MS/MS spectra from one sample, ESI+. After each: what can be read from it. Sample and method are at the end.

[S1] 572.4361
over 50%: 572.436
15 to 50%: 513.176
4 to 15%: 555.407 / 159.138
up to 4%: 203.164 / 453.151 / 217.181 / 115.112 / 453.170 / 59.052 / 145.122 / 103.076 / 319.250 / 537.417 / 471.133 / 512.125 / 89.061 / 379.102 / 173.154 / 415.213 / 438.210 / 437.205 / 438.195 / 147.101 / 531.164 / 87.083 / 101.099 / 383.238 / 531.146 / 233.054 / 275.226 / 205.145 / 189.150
Best ion formula, uncertain: C28H62NO10+. The call may need more than this one scan. Elutes at 0.9 min.
Chance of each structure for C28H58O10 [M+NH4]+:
- CCCCCCCCCCOCCOCCOCCOCCOCCOCCOCCOCCOCCO 26%
- something else 74%

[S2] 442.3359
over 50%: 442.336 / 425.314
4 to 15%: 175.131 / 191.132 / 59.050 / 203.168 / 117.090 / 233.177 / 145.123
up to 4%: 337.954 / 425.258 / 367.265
Ion C21H48NO8+, likely [M+NH4]+ of C21H44O8; structure open. Elutes at 0.6 min.
Chance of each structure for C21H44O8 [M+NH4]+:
- CCCCOCCOCCOCCOCCOCCOCCOCCOCCC (in silico) 16%
- CCCCOCCOCCOCCOCCOCCOCCOCCOC(C)C 3%
- something else 81%

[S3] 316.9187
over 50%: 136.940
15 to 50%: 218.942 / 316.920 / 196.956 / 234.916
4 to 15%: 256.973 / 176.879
Reads as salt cluster ion (C4H9O8PNaK2+). Elutes at 0.5 min.

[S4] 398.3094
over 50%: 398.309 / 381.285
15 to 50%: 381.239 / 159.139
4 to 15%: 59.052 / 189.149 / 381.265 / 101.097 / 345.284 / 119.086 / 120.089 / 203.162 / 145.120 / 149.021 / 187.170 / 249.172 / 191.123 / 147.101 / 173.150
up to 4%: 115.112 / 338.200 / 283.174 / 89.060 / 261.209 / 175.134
Candidate ion formulas, none certain: C23H44NO2S+, score 0.13. Precursor loses NH3 to 381.285. By mass alone: 159.139 C9H19O2+, 119.086 C9H11+, 101.097 C6H13O+. Elutes at 0.6 min.

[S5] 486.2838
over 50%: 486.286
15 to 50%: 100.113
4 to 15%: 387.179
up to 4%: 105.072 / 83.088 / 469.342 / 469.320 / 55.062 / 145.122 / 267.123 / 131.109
Candidate ion formulas, none certain: C28H40NO6+, score 0.28. By mass alone: 100.113 C6H14N+. Elutes at 0.6 min.

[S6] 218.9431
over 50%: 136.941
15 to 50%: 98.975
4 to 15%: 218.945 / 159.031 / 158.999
Likely inorganic or metal-containing ion. Elutes at 0.5 min.

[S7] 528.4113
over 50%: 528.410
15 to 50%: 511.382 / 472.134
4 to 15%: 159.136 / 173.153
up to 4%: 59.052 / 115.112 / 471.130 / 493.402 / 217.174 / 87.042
Ion C26H58NO9+, likely [M+NH4]+ of C26H54O9; structure open. A better scan would help confirm this. Elutes at 1.0 min.
Chance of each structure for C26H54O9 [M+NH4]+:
- CCCCCCCCCCOCCOCCOCCOCCOCCOCCOCCOCCO 45%
- CC(C)CCCCCCCOCCOCCOCCOCCOCCOCCOCCOCCO 3%
- CCCCCC(CCC)COCCOCCOCCOCCOCCOCCOCCOCCO 3%
- something else 49%

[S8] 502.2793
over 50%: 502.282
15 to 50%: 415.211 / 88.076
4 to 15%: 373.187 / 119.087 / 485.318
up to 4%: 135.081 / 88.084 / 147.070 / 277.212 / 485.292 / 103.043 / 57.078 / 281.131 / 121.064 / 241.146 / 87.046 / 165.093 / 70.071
By mass alone: 119.087 C9H11+, 88.076 C4H10NO+. Elutes at 0.7 min.

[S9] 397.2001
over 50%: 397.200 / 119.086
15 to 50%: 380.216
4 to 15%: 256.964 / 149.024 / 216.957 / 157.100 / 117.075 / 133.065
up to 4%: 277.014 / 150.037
Ion formula C24H29O5+; adduct and structure open. A better scan would help confirm this. Elutes at 0.7 min.
Chance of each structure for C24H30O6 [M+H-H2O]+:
- Dimethyldibenzylidene sorbitol, Cc1ccc(C2OC3COC(c4ccc(C)c(C)c4)OC3C(C(O)CO)O2)cc1C 17%
- Cc1ccc(C)c(C2OC3COC(c4cc(C)ccc4C)OC3C(C(O)CO)O2)c1 6%
- something else 77%

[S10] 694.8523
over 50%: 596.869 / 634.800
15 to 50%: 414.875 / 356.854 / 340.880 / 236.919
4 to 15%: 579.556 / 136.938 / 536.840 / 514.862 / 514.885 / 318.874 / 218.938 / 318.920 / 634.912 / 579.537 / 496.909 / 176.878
Likely inorganic or metal-containing ion. A better scan would help confirm this. Elutes at 0.5 min.

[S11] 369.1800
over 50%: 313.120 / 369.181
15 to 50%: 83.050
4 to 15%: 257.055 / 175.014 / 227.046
Best ion formula, uncertain: C21H25N2O4+. Elutes at 0.9 min.

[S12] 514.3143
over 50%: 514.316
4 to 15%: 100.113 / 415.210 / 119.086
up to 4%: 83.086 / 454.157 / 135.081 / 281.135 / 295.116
Candidate ion formulas, none certain: C30H44NO6+, score 0.32. By mass alone: 119.086 C9H11+, 100.113 C6H14N+, 83.086 C6H11+. Elutes at 0.7 min.

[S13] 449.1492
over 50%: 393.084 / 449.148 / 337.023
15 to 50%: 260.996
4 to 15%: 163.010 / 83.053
Best ion formula, uncertain: C19H31O8P2+. A better scan would help confirm this. Elutes at 1.0 min.
Chance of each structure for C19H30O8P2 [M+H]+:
- CC(C)(C)c1ccc(OP2(=O)OCC3(COP(=O)(O)OC3)CO2)c(C(C)(C)C)c1 32%
- something else 68%

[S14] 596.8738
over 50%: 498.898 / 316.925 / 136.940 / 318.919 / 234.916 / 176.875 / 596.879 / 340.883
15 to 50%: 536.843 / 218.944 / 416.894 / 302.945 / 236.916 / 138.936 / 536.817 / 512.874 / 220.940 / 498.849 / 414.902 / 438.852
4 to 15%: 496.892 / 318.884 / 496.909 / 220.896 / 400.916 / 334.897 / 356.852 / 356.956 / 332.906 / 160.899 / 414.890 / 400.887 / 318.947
Likely inorganic or metal-containing ion. Elutes at 0.4 min.

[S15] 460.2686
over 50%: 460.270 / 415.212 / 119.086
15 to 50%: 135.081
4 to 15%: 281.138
Best ion formula, uncertain: C26H38NO6+. Elutes at 0.7 min.

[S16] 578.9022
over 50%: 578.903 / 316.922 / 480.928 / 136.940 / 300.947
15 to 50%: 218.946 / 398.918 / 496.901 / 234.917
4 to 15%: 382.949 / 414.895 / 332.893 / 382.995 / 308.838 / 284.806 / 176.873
Likely inorganic or metal-containing ion. Elutes at 0.4 min.

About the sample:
Organism: Homo sapiens
Clinical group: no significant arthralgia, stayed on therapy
Method: positive mode
Time: baseline
Material: serum
Treatment: before aromatase inhibitor therapy
Data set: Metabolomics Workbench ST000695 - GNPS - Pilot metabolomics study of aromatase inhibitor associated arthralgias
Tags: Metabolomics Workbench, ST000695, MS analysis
